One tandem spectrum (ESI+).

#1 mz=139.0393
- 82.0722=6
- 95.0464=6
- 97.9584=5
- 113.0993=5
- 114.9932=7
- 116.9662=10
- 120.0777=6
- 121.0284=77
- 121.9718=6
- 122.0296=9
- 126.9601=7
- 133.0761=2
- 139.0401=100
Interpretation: C7H7O3+; most likely C7H6O3 as [M+H]+. No structure assigned. Elutes at 48 s.
Peaks:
121.0284: C7H5O2+ (loss of H2O)
139.0401: precursor
Structure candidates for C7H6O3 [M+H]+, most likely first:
Salicylic acid, O=C(O)c1ccccc1O: 0.24
not listed: 0.76

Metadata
Instrument: maXis
Method: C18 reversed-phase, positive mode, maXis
Run type: blank
Project: Skin of the Hadza - C18-LC-MS/MS Positive Polarity
Repository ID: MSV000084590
